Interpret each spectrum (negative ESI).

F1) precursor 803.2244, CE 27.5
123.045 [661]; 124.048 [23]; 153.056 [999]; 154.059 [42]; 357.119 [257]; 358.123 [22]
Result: Best ion formula, uncertain: C34H43O22-. Estimated probability 0.71.
Peak formulas, by exact mass: 357.119 = C16H21O9-; 153.056 = C8H9O3-; 123.045 = C7H7O2-

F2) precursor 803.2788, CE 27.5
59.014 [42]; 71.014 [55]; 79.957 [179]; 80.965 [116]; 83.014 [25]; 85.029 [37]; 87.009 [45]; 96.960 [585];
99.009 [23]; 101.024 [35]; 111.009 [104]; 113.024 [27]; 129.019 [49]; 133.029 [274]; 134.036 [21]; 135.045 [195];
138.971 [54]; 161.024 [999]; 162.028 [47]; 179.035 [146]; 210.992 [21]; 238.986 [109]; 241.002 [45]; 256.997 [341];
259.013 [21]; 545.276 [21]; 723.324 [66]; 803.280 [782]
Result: Low-mass fragments fit 111.009 C5H3O3-, 71.014 C3H3O2-.

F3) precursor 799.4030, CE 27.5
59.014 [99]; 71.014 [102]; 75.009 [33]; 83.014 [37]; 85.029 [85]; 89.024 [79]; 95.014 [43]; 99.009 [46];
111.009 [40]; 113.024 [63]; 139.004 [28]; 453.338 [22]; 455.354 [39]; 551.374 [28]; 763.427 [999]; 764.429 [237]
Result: Best ion formula, uncertain: C41H64ClO13-. Estimated probability 0.74.
Peak formulas, by exact mass: 763.427 = C41H63O13- loss of HCl; 113.024 = C5H5O3-; 111.009 = C5H3O3-; 99.009 = C4H3O3-; 95.014 = C5H3O2-; 89.024 = C3H5O3-; 85.029 = C4H5O2-; 71.014 = C3H3O2-; 59.014 = C2H3O2-
Candidates for C41H64O13 [M+Cl]-, with the chance of each: Momordin Ic, CC1(C)CCC2(C(=O)O)CCC3(C)C(=CCC4C5(C)CCC(OC6OC(C(=O)O)C(O)C(OC7OCC(O)C(O)C7O)C6O)C(C)(C)C5CCC43C)C2C1: 0.31; CC1OC(OC2C(OC3CCC4(C)C(CCC5(C)C4CC=C4C6CC(C)(C(=O)O)CCC6(C(=O)O)CCC45C)C3(C)C)OCC(O)C2O)C(O)C(O)C1O: 0.06; not listed: 0.63

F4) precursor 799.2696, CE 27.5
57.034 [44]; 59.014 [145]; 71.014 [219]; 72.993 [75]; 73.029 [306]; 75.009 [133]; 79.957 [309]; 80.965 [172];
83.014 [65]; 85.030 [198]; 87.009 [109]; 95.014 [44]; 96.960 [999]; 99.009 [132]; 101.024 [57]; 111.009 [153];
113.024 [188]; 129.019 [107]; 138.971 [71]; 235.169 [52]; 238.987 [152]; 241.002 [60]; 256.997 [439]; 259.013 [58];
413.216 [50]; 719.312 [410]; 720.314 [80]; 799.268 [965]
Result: Low-mass fragments fit 129.019 C5H5O4-, 113.024 C5H5O3-, 111.009 C5H3O3-, 101.024 C4H5O3-, 99.009 C4H3O3-, 87.009 C3H3O3-, 85.030 C4H5O2-, 83.014 C4H3O2-, 75.009 C2H3O3-, 73.029 C3H5O2-, 72.993 C2HO3-, 71.014 C3H3O2-, 59.014 C2H3O2-.

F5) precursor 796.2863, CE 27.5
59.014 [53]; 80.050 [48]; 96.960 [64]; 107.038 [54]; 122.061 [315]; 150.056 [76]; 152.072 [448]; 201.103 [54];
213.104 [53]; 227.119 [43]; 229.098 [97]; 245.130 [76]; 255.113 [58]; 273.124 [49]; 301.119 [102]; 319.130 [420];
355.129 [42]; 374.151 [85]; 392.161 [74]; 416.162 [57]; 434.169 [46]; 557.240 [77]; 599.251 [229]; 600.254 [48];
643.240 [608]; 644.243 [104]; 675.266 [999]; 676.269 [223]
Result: Low-mass fragments fit 152.072 C8H10NO2-, 122.061 C7H8NO-, 59.014 C2H3O2-.

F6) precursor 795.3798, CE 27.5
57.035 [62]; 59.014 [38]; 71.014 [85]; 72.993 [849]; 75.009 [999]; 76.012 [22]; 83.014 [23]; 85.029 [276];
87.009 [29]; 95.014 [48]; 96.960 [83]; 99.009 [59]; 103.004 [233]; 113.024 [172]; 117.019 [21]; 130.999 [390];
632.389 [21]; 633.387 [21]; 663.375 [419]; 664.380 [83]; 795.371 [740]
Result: Low-mass fragments fit 113.024 C5H5O3-, 103.004 C3H3O4-, 99.009 C4H3O3-, 85.029 C4H5O2-, 75.009 C2H3O3-, 72.993 C2HO3-, 71.014 C3H3O2-, 57.035 C3H5O-.

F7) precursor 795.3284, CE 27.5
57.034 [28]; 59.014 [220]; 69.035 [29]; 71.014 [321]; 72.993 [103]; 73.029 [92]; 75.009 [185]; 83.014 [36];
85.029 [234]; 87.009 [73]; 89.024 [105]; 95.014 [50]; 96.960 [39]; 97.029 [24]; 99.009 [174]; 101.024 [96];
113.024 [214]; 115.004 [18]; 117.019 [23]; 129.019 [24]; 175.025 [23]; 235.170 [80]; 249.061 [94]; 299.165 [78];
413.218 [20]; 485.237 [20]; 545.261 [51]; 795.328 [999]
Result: Low-mass fragments fit 117.019 C4H5O4-, 115.004 C4H3O4-, 113.024 C5H5O3-, 101.024 C4H5O3-, 99.009 C4H3O3-, 97.029 C5H5O2-, 95.014 C5H3O2-, 89.024 C3H5O3-, 87.009 C3H3O3-, 85.029 C4H5O2-, 83.014 C4H3O2-, 75.009 C2H3O3-, 73.029 C3H5O2-, 72.993 C2HO3-, 71.014 C3H3O2-, 69.035 C4H5O-, 59.014 C2H3O2-, 57.034 C3H5O-.

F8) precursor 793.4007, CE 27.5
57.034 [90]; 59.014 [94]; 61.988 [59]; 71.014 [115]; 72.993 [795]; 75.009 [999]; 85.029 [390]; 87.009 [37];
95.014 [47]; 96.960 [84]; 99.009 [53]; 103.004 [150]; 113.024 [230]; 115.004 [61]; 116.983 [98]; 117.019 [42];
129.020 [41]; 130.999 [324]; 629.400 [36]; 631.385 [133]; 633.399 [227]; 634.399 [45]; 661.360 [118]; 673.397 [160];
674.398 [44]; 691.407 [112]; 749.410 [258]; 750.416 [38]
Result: Best ion formula, uncertain: C41H61O15-. Estimated probability 0.74.
Peak formulas, by exact mass: 691.407 = C38H59O11- loss of C3H2O4; 673.397 = C38H57O10- loss of C3H4O5; 661.360 = C36H53O11- loss of C5H8O4; 631.385 = C36H55O9- loss of C5H6O6; 130.999 = C4H3O5-; 129.020 = C5H5O4-; 117.019 = C4H5O4-; 116.983 = C3HO5-; 115.004 = C4H3O4-; 113.024 = C5H5O3-; 103.004 = C3H3O4-; 99.009 = C4H3O3-; 95.014 = C5H3O2-; 85.029 = C4H5O2-; 75.009 = C2H3O3-; 72.993 = C2HO3-; 71.014 = C3H3O2-; 59.014 = C2H3O2-; 57.034 = C3H5O-
Candidates for C41H62O15 [M-H]-, with the chance of each: Betavulgaroside IV, CC1(C)CCC2(C(=O)O)CCC3(C)C(=CCC4C5(C)CCC(OC6OC(C(=O)O)C(O)C(OC(OCC(=O)O)C(O)C(=O)O)C6O)C(C)(C)C5CCC43C)C2C1: 0.15; not listed: 0.85

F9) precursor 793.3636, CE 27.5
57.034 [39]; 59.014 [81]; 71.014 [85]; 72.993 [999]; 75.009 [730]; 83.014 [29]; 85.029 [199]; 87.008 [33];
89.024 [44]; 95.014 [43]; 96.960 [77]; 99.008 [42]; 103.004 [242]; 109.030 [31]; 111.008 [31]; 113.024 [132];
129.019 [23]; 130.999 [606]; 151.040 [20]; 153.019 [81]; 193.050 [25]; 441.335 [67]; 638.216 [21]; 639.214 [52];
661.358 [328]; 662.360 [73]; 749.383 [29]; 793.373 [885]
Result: Low-mass fragments fit 113.024 C5H5O3-, 103.004 C3H3O4-, 85.029 C4H5O2-, 75.009 C2H3O3-, 72.993 C2HO3-, 71.014 C3H3O2-, 59.014 C2H3O2-.

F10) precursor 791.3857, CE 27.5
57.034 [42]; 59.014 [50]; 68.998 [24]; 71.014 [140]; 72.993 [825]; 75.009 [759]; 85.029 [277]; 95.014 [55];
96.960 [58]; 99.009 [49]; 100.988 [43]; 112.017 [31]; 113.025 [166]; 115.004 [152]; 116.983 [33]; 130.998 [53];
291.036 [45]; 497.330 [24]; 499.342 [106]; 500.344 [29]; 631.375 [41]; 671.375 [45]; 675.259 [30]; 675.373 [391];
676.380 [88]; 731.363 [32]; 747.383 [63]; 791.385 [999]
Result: Best ion formula, uncertain: C41H59O15-. Estimated probability 0.80.
Peak formulas, by exact mass: 791.385 = C41H59O15- (precursor); 291.036 = C10H11O10-; 130.998 = C4H3O5-; 115.004 = C4H3O4-; 113.025 = C5H5O3-; 100.988 = C3HO4-; 99.009 = C4H3O3-; 95.014 = C5H3O2-; 85.029 = C4H5O2-; 75.009 = C2H3O3-; 72.993 = C2HO3-; 71.014 = C3H3O2-; 59.014 = C2H3O2-; 57.034 = C3H5O-

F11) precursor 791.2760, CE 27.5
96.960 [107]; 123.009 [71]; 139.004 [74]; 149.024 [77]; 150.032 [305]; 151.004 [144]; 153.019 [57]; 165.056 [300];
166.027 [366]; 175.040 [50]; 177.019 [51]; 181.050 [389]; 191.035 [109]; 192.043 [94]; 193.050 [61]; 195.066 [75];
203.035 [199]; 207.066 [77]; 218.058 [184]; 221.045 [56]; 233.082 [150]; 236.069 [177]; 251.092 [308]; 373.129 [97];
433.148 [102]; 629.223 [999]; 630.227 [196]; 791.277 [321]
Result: Ion C38H47O18-, likely [M-H]- of C38H48O18; structure open. Likely class: Lignan glycosides. Estimated probability 0.99.
Peak formulas, by exact mass: 791.277 = C38H47O18- (precursor); 373.129 = C20H21O7-; 251.092 = C13H15O5-; 236.069 = C12H12O5-•; 233.082 = C13H13O4-; 221.045 = C11H9O5-; 218.058 = C12H10O4-•; 207.066 = C11H11O4-; 203.035 = C11H7O4-; 195.066 = C10H11O4-; 191.035 = C10H7O4-; 181.050 = C9H9O4-; 177.019 = C9H5O4-; 175.040 = C10H7O3-; 166.027 = C8H6O4-•; 165.056 = C9H9O3-; 153.019 = C7H5O4-; 150.032 = C8H6O3-•; 149.024 = C8H5O3-

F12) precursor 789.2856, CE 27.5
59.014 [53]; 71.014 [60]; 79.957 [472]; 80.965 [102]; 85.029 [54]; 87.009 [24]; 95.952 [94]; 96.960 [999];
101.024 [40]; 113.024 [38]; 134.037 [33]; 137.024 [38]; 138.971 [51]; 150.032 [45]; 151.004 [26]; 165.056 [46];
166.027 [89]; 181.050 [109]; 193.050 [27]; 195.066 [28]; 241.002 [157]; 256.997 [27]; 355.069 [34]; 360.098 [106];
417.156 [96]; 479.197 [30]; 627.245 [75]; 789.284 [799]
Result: Low-mass fragments fit 85.029 C4H5O2-, 71.014 C3H3O2-, 59.014 C2H3O2-.

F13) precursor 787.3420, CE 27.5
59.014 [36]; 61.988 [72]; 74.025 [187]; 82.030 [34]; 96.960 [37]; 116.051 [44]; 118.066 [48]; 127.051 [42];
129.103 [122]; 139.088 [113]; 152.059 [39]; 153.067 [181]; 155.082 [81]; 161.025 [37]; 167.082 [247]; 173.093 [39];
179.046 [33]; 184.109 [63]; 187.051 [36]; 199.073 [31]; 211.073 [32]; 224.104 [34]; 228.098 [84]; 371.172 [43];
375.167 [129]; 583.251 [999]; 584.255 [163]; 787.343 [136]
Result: Low-mass fragments fit 153.067 C7H9N2O2-, 139.088 C7H11N2O-, 129.103 C6H13N2O-, 74.025 C2H4NO2-.

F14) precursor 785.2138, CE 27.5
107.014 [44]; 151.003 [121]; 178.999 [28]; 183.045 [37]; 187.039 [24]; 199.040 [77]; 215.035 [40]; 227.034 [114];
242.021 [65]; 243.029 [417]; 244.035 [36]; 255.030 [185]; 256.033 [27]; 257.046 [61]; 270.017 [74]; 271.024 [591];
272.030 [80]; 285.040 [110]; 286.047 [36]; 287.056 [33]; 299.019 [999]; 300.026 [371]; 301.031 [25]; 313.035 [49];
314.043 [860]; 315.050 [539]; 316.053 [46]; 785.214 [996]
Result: [M-H]- of C34H42O21; a weak lead is COc1cc(-c2oc3cc(O)cc(O)c3c(=O)c2OC2OC(COC3OC(CO)C(O)C(O)C3O)C(O)C(O)C2OC2OC(C)C(O)C(O)C2O)ccc1O or something close to it. Likely class: Flavonoids. Estimated probability 0.52.
Peak formulas, by exact mass: 785.214 = C34H41O21- (precursor); 314.043 = C16H10O7-•; 313.035 = C16H9O7-; 257.046 = C14H9O5-; 215.035 = C12H7O4-; 199.040 = C12H7O3-
Candidates for C34H42O21 [M-H]-, with the chance of each: COc1cc(-c2oc3cc(O)cc(O)c3c(=O)c2OC2OC(COC3OC(C)C(O)C(O)C3O)C(O)C(O)C2OC2OC(CO)C(O)C(O)C2O)ccc1O: 0.09; COc1cc(-c2oc3cc(O)cc(O)c3c(=O)c2OC2OC(CO)C(O)C(O)C2OC2OC(C)C(O)C(O)C2OC2OC(CO)C(O)C(O)C2O)ccc1O: 0.05; COc1cc(-c2oc3cc(O)cc(O)c3c(=O)c2OC2OC(COC3OC(CO)C(O)C(O)C3O)C(O)C(O)C2OC2OC(C)C(O)C(O)C2O)ccc1O: 0.05; not listed: 0.81

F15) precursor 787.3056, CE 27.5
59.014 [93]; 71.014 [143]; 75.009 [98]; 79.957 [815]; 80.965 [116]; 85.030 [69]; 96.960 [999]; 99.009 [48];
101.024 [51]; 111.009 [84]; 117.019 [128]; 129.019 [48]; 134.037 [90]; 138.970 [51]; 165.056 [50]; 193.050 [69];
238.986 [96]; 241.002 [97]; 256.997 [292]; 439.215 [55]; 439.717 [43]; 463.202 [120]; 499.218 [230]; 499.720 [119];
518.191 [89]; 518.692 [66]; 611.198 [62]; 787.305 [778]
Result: Neutral losses: C12H20O10 to 463.202. Low-mass fragments fit 111.009 C5H3O3-, 101.024 C4H5O3-, 85.030 C4H5O2-, 75.009 C2H3O3-, 71.014 C3H3O2-, 59.014 C2H3O2-.

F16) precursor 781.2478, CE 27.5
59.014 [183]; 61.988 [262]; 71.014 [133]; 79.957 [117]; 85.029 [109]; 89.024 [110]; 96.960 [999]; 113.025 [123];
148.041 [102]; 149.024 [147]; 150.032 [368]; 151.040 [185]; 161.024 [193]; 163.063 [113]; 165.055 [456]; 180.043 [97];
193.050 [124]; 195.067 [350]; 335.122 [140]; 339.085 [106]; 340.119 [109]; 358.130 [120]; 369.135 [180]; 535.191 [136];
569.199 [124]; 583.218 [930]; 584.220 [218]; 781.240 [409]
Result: Low-mass fragments fit 113.025 C5H5O3-, 89.024 C3H5O3-, 71.014 C3H3O2-, 59.014 C2H3O2-.

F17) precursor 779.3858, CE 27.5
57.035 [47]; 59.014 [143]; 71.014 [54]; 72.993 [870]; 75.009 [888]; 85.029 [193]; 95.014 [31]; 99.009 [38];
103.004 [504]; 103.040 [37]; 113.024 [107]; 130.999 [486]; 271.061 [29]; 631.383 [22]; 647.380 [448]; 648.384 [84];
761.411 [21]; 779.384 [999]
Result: Low-mass fragments fit 113.024 C5H5O3-, 103.004 C3H3O4-, 85.029 C4H5O2-, 75.009 C2H3O3-, 72.993 C2HO3-, 71.014 C3H3O2-, 59.014 C2H3O2-, 57.035 C3H5O-.

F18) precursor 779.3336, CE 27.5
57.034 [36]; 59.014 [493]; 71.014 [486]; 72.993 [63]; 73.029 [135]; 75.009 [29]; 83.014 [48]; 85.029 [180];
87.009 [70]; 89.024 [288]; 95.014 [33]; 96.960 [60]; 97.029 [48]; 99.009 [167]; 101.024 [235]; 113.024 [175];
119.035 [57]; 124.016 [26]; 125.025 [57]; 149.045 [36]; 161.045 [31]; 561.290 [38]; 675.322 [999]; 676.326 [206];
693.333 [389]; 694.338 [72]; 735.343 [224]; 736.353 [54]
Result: Ion C35H55O19-, likely [M-H]- of C35H56O19; structure open. Estimated probability 0.76.
Peak formulas, by exact mass: 693.333 = C32H53O16- loss of C3H2O3; 125.025 = C6H5O3-; 119.035 = C4H7O4-; 113.024 = C5H5O3-; 101.024 = C4H5O3-; 99.009 = C4H3O3-; 97.029 = C5H5O2-; 89.024 = C3H5O3-; 87.009 = C3H3O3-; 85.029 = C4H5O2-; 83.014 = C4H3O2-; 73.029 = C3H5O2-; 72.993 = C2HO3-; 71.014 = C3H3O2-; 59.014 = C2H3O2-

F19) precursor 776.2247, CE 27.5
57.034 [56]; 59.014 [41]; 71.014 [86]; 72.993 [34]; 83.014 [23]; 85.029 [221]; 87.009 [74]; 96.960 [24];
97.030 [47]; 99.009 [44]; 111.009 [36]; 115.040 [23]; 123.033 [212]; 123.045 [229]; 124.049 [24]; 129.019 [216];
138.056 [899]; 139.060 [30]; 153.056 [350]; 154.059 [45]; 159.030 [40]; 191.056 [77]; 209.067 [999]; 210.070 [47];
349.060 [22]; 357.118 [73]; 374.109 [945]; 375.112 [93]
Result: Low-mass fragments fit 153.056 C8H9O3-, 138.056 C7H8NO2-, 123.045 C7H7O2-, 87.009 C3H3O3-, 85.029 C4H5O2-, 71.014 C3H3O2-, 57.034 C3H5O-.

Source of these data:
Species named by the depositors: Bassia scoparia
Instrument: Q Exactive
Study: Reference metabolome of Bassia scoparia, several tissues, redundant spectra removed
